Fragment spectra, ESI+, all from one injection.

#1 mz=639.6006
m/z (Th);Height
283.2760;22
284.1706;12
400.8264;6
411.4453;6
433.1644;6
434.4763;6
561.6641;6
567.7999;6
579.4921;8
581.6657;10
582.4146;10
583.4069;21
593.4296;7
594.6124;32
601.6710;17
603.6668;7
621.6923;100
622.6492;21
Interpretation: Ion formula probably C39H79N2O4+. Another ion of the same compound would help confirm this. Observed at 67.2 min.

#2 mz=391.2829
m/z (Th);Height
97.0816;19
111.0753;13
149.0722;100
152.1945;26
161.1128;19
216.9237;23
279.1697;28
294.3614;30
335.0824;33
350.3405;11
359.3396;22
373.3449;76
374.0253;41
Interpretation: Ion formula probably C24H39O4+. A better scan would help confirm this. Some main peaks are unassigned, so the spectrum may be mixed. Observed at 67.6 min.

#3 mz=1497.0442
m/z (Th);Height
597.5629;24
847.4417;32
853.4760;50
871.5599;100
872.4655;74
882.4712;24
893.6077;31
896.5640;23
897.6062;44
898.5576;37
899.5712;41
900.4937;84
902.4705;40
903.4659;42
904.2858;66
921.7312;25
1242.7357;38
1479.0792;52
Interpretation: Ion formula probably C81H153NNaO17P2+. Another ion of the same compound would help confirm this. Some main peaks are unassigned, so the spectrum may be mixed. Observed at 67.1 min.

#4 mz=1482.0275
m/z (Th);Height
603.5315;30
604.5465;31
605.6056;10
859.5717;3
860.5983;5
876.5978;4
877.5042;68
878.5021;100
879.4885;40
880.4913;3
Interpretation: Ion formula probably C81H150NaO17P2+. What was isolated is the M+2 isotope of that ion. Observed at 67.9 min.

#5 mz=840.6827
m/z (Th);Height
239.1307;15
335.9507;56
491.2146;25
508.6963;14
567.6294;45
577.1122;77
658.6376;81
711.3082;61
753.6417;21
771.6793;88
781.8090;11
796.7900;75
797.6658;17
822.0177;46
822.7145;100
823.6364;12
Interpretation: Ion formula probably C49H95NO7P+. A better scan would help confirm this. Observed at 67.5 min.

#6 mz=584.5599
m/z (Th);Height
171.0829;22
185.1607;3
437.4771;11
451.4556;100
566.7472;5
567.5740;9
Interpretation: Ion formula probably C36H74NO4+. A better scan would help confirm this. Observed at 66.9 min.

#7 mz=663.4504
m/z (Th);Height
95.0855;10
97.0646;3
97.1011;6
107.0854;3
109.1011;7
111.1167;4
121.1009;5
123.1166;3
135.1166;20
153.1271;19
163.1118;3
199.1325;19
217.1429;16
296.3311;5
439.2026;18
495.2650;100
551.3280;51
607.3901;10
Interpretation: Likely Tris(2,4-di-tert-butylphenyl)phosphate, CC(C)(C)c1ccc(OP(=O)(Oc2ccc(C(C)(C)C)cc2C(C)(C)C)Oc2ccc(C(C)(C)C)cc2C(C)(C)C)c(C(C)(C)C)c1 (C42H63O4P, [M+H]+). Observed at 67.0 min.
Possible structures for C42H63O4P [M+H]+ (probability): Tris(2,4-di-tert-butylphenyl)phosphate, CC(C)(C)c1ccc(OP(=O)(Oc2ccc(C(C)(C)C)cc2C(C)(C)C)Oc2ccc(C(C)(C)C)cc2C(C)(C)C)c(C(C)(C)C)c1: 0.74; tris(3,5-ditert-butylphenyl) phosphate, CC(C)(C)c1cc(OP(=O)(Oc2cc(C(C)(C)C)cc(C(C)(C)C)c2)Oc2cc(C(C)(C)C)cc(C(C)(C)C)c2)cc(C(C)(C)C)c1: 0.04; other: 0.22

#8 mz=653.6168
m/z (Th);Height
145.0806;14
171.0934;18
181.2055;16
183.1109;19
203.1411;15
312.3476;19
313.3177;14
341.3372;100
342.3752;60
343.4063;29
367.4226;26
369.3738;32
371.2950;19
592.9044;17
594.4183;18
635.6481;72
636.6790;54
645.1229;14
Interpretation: Ion formula probably C40H81N2O4+. Another ion of the same compound would help confirm this. Observed at 68.1 min.

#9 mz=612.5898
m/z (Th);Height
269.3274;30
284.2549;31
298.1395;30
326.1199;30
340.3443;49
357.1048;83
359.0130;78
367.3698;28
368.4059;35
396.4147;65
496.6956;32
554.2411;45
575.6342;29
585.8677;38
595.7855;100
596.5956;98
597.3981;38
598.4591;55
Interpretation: Ion formula probably C38H78NO4+. Some main peaks are unassigned, so the spectrum may be mixed. Observed at 67.8 min.

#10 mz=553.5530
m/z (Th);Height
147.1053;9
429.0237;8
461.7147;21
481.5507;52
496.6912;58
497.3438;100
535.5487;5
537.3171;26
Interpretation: Ion formula probably C36H73O3+. A better scan would help confirm this. Observed at 67.5 min.

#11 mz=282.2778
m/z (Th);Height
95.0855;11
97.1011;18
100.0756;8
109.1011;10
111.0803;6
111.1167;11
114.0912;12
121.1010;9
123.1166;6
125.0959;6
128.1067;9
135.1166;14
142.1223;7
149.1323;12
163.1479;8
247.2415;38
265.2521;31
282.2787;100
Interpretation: Tentatively the lipid FA 18:1 amide (C18H35NO, [M+H]+). Observed at 67.5 min.

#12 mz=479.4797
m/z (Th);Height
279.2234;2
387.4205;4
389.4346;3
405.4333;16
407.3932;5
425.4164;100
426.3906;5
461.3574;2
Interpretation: Ion formula probably C32H63O2+. A better scan would help confirm this. Some main peaks are unassigned, so the spectrum may be mixed. Observed at 67.2 min.

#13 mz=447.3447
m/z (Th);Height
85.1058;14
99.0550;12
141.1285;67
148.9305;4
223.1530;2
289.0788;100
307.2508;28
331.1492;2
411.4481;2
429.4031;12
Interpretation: Ion formula probably C28H47O4+. A better scan would help confirm this. Some main peaks are unassigned, so the spectrum may be mixed. Observed at 68.1 min.

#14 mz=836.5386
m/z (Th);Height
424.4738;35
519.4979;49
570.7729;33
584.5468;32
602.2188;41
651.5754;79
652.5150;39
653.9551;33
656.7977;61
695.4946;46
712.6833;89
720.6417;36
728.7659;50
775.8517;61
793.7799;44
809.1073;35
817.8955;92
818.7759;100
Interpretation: Ion formula C46H79NO10P+; adduct and structure open. A better scan would help confirm this. Observed at 67.3 min.

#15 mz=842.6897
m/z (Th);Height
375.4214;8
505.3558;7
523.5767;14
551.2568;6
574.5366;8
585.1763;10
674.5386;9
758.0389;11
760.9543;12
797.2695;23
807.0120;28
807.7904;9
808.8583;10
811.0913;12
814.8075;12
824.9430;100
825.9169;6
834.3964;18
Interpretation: Ion formula probably C49H95NO7P+. What was isolated is the M+2 isotope of that ion. Observed at 67.6 min.

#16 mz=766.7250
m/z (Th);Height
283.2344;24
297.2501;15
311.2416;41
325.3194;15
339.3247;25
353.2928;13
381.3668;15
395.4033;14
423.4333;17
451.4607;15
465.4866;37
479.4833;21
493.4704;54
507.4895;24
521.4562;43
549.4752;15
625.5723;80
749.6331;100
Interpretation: Peaks explained: 479.4833 C32H63O2+, 339.3247 C22H43O2+. Ion formula probably C48H96NO5+. Observed at 67.9 min.

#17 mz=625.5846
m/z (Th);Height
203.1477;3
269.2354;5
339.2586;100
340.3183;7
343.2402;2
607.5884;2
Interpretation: Ion formula probably C38H77N2O4+. A better scan would help confirm this. Observed at 67.3 min.

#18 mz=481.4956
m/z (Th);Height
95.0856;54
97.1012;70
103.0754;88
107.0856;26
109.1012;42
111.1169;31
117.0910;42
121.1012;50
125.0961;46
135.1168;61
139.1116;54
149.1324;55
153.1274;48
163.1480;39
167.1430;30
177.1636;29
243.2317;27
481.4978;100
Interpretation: [M+H]+ of C32H64O2; a weak lead is Methyl hentriacontanoate, CCCCCCCCCCCCCCCCCCCCCCCCCCCCCCC(=O)OC or something close to it. Class: Fatty Acyls. Observed at 67.5 min.
Possible structures for C32H64O2 [M+H]+ (probability): Methyl hentriacontanoate, CCCCCCCCCCCCCCCCCCCCCCCCCCCCCCC(=O)OC: 0.21; ethyl triacontanoate, CCCCCCCCCCCCCCCCCCCCCCCCCCCCCC(=O)OCC: 0.05; hexyl hexacosanoate, CCCCCCCCCCCCCCCCCCCCCCCCCC(=O)OCCCCCC: 0.04; other: 0.70

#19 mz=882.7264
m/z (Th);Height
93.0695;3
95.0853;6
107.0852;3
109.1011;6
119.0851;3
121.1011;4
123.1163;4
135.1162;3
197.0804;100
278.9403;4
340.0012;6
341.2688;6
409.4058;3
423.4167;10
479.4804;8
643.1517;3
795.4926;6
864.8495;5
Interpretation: C59H96NO4+; most likely C59H92O4 as [M+NH4]+. No structure assigned. A better scan would help confirm this. Observed at 67.7 min.
Possible structures for C59H92O4 [M+NH4]+ (probability): Ubiquinol, COc1c(O)c(C)c(CC=C(C)CCC=C(C)CCC=C(C)CCC=C(C)CCC=C(C)CCC=C(C)CCC=C(C)CCC=C(C)CCC=C(C)CCC=C(C)C)c(O)c1OC: 0.23; other: 0.77

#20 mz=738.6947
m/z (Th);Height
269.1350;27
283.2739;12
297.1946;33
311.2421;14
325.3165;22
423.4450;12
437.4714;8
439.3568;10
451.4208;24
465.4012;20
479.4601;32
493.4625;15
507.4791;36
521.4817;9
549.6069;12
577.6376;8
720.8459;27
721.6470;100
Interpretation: Fragments: 507.4791 C33H63O3+, 493.4625 C32H61O3+, 437.4714 C30H61O+. Ion formula probably C46H92NO5+. Some main peaks are unassigned, so the spectrum may be mixed. Observed at 67.9 min.

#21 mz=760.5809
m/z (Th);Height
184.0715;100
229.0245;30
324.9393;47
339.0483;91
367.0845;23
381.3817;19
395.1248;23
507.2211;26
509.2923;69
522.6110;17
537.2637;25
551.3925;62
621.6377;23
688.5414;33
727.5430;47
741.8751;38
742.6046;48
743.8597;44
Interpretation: Ion formula C42H83NO8P+; adduct and structure open. Observed at 67.6 min.

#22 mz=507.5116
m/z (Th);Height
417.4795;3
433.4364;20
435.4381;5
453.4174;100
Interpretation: Ion formula probably C34H67O2+. A better scan would help confirm this. Some main peaks are unassigned, so the spectrum may be mixed. Observed at 67.3 min.

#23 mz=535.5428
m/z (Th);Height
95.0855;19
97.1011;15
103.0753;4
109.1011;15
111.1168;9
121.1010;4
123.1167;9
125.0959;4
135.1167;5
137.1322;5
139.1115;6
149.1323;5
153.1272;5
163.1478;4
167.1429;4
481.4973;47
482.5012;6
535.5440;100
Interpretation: Reads as inorganic or metal-containing ion. A better scan would help confirm this. Observed at 67.5 min.

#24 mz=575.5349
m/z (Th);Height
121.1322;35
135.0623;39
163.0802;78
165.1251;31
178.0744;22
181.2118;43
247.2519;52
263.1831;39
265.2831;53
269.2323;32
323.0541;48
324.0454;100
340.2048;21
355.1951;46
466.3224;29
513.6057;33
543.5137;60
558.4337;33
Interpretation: Ion formula probably C36H72NaO3+. Another ion of the same compound would help confirm this. Observed at 67.5 min.

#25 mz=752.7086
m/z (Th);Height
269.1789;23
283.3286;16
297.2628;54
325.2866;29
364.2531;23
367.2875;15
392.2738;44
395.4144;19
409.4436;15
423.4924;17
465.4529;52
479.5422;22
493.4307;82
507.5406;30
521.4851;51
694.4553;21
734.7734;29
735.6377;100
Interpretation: Ion formula probably C47H94NO5+. Observed at 67.3 min.

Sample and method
Organism or sample type: Mus musculus
Acquired on: LTQ Orbitrap Velos
Study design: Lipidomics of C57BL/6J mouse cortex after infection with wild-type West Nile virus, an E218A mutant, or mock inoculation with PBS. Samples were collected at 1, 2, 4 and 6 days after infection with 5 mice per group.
Run details: strain: C57BL/6J; time: 1 days; material: brain cortex; treatment: mock (PBS); method: LC-MS/MS lipidomics, positive mode, C18 150 mm; extract: MPLEx chloroform/methanol, lipid phase
Project: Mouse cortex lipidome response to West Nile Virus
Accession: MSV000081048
